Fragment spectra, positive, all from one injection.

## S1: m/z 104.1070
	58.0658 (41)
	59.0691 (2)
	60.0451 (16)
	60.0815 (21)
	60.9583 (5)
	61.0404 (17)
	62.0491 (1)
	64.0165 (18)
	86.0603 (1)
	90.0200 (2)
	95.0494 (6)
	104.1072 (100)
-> [M]+ of C5H14NO; best candidate, uncertain: Choline, C[N+](C)(C)CCO. Confidence 0.66. RT 11.2 min.
Peaks:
  58.0658 C3H8N+
  60.0451 C2H6NO+
  60.0815 C3H10N+
  104.1072 C5H14NO+ (precursor)
Candidates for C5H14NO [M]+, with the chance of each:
  Choline, C[N+](C)(C)CCO 0.66
  other 0.34

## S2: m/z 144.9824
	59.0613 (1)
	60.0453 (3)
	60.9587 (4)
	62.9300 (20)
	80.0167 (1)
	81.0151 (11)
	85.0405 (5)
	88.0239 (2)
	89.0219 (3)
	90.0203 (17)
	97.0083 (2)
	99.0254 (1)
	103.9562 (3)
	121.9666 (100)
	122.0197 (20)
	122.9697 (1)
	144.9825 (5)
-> Likely inorganic or metal-containing ion. Confidence 0.80. RT 11.3 min.

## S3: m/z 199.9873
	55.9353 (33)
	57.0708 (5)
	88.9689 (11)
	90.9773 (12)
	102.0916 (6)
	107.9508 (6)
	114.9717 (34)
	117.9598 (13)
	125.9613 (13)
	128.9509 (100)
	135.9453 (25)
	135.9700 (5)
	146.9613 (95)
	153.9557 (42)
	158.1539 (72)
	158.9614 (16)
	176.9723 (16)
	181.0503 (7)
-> Likely inorganic or metal-containing ion. Confidence 0.80. RT 11.3 min.

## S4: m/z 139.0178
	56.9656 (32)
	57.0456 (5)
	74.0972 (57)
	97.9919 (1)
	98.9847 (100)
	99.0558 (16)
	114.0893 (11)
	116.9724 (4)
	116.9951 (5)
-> Likely inorganic or metal-containing ion. Confidence 0.80. RT 11.3 min.

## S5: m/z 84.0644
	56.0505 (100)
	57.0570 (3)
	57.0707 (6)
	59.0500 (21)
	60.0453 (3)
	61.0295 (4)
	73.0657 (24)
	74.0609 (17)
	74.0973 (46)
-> Formula: undetermined. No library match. RT 11.4 min.

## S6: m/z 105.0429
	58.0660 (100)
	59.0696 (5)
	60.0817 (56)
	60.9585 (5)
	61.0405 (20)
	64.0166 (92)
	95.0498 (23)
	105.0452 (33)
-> Formula: undetermined. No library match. RT 11.4 min.

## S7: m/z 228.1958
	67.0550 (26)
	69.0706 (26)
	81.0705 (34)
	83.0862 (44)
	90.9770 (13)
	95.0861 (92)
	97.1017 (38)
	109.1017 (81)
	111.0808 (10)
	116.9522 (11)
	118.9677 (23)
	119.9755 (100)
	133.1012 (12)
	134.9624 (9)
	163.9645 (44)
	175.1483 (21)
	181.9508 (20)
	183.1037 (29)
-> The ion is C13H26NO2+. Confidence 0.99. RT 11.4 min.
Peaks:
  67.0550 C5H7+
  69.0706 C5H9+
  81.0705 C6H9+
  83.0862 C6H11+
  95.0861 C7H11+
  97.1017 C7H13+
  109.1017 C8H13+
  111.0808 C7H11O+
  133.1012 C10H13+
  175.1483 C13H19+

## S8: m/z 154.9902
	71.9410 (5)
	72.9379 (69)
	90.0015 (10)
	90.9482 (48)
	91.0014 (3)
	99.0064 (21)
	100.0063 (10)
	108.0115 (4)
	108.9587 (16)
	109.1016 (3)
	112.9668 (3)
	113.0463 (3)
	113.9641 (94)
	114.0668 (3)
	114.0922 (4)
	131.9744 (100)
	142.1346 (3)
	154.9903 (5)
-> Likely inorganic or metal-containing ion. Confidence 0.80. RT 11.4 min.

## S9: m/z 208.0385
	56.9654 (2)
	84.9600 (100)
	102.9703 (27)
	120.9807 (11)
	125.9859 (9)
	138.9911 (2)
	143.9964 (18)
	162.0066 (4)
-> Reads as calcium adduct ion (CaC7H10N3O2+). Confidence 0.80. RT 11.4 min.

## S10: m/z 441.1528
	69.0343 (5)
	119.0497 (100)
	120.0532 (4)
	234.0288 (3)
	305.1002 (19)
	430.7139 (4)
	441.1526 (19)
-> Fragments with one fitting formula: 69.0343 C4H5O+. Formula candidates: C19H25N2O10+ (score 0.13, explains 91%). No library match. RT 11.4 min.

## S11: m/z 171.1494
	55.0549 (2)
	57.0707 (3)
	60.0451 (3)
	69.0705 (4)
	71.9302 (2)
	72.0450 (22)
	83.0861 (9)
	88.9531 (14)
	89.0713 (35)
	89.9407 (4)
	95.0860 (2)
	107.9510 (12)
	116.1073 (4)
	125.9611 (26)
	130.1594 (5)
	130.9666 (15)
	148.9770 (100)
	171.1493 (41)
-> Tentative composition C9H19N2O+. Some main peaks are unassigned, so the spectrum may be mixed. RT 11.4 min.

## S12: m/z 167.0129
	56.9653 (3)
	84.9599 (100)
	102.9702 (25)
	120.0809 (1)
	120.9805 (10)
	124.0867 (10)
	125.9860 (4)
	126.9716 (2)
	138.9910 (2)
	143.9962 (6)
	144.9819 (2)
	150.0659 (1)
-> Likely inorganic or metal-containing ion. Confidence 0.80. RT 11.5 min.

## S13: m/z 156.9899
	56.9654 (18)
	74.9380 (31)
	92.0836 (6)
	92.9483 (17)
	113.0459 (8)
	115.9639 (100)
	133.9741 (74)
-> Likely inorganic or metal-containing ion. Confidence 0.80. RT 11.5 min.

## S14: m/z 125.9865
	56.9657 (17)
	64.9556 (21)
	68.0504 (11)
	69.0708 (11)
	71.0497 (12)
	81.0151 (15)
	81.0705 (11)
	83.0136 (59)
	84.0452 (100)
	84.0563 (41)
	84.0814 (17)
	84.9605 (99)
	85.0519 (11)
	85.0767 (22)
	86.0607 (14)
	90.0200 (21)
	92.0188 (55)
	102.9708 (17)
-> Likely inorganic or metal-containing ion. This scan alone may not settle the call. Confidence 0.77. RT 11.5 min.

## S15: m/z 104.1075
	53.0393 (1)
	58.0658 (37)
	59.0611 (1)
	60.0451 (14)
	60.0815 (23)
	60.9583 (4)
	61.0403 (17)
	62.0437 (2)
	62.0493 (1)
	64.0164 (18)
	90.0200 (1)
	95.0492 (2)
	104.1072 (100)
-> [M]+ of C5H14NO; best candidate, uncertain: Choline, C[N+](C)(C)CCO. Likely class: Organonitrogen compounds. Confidence 0.66. RT 11.5 min.
Peaks:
  58.0658 C3H8N+
  60.0451 C2H6NO+
  60.0815 C3H10N+
  104.1072 C5H14NO+ (precursor)
Candidates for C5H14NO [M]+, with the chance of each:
  Choline, C[N+](C)(C)CCO 0.66
  other 0.34

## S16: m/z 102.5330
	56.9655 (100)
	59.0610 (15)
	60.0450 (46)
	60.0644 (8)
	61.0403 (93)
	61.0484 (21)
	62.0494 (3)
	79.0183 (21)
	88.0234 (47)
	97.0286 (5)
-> Formula: undetermined. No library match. RT 11.5 min.

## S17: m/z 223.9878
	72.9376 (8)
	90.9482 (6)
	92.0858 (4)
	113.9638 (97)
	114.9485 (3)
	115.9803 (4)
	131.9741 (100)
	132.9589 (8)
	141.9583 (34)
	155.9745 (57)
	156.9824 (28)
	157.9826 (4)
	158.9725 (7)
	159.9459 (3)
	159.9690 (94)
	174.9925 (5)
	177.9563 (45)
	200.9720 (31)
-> Likely inorganic or metal-containing ion. Confidence 0.80. RT 11.6 min.

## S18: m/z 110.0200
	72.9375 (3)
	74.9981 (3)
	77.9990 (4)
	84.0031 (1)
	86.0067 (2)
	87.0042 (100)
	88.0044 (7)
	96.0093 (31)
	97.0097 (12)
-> Reads as magnesium adduct ion (MgC2H4N3O+). Confidence 0.92. RT 11.6 min.

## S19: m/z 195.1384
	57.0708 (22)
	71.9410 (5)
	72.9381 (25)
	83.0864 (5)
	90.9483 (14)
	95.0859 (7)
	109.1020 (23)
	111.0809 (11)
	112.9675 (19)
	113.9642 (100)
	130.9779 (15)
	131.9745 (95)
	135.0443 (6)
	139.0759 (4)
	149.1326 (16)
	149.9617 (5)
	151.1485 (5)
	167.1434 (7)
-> Tentative composition C12H19O2+. Some main peaks are unassigned, so the spectrum may be mixed. RT 11.6 min.

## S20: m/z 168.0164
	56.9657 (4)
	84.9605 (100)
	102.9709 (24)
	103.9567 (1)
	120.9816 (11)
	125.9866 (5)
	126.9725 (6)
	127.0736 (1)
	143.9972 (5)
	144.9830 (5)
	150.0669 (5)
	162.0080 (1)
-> Likely inorganic or metal-containing ion. Confidence 0.80. RT 11.7 min.

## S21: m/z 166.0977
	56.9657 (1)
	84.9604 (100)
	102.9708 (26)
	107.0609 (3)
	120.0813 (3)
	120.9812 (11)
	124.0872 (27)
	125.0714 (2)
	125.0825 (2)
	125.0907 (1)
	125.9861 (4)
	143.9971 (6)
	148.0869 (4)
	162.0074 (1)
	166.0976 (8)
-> Tentative composition C8H12N3O+. The call may need more than this one scan. Some main peaks are unassigned, so the spectrum may be mixed. RT 11.7 min.

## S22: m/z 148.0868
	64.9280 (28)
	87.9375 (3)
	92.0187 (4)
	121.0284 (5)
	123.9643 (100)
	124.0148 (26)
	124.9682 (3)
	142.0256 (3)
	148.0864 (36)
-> Tentative composition C8H10N3+. Another ion of the same compound would help confirm this. Some main peaks are unassigned, so the spectrum may be mixed. RT 11.7 min.

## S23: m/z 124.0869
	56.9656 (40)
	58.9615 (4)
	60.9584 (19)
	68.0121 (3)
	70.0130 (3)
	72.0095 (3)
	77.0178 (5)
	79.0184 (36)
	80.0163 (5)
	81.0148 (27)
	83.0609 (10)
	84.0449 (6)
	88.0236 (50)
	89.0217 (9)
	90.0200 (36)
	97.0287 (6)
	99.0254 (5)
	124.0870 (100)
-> Tentative composition C6H10N3+. Some main peaks are unassigned, so the spectrum may be mixed. RT 11.7 min.

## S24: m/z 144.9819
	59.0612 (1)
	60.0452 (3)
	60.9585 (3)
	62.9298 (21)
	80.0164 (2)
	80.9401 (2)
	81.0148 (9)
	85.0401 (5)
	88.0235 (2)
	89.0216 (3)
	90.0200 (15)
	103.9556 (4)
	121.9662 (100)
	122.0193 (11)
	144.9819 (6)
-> Likely inorganic or metal-containing ion. Confidence 0.80. RT 11.7 min.

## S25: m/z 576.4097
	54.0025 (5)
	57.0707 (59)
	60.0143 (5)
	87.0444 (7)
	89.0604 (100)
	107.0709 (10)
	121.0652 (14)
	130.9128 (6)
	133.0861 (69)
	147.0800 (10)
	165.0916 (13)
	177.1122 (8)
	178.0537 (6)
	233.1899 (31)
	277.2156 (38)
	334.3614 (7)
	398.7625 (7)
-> [M+NH4]+ of C30H54O9; best candidate, uncertain: Anapoe-X-114, CC(C)(C)CC(C)(C)c1ccc(OCCOCCOCCOCCOCCOCCOCCOCCO)cc1. Confidence 0.51. RT 11.7 min.
Peaks:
  57.0707 C4H9+
  87.0444 C4H7O2+
  89.0604 C4H9O2+
  107.0709 C4H11O3+
  121.0652 C8H9O+
  133.0861 C6H13O3+
  147.0800 C10H11O+
  165.0916 C10H13O2+
  177.1122 C8H17O4+
  233.1899 C16H25O+
  277.2156 C18H29O2+
Candidates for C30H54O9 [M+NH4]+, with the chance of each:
  Anapoe-X-114, CC(C)(C)CC(C)(C)c1ccc(OCCOCCOCCOCCOCCOCCOCCOCCO)cc1 0.51
  CCCCCCCCc1ccc(OCCOCCOCCOCCOCCOCCOCCOCCO)cc1 0.11
  other 0.38

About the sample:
Organism: Equus caballus
Sample metadata: method: dd-MS2 acquisition; material: blood plasma; health: equine metabolic syndrome (EMS treated group)
Title: Metabolomics Workbench ST000244 - GNPS - Metabolomic Diagnosis in Horse
Accession: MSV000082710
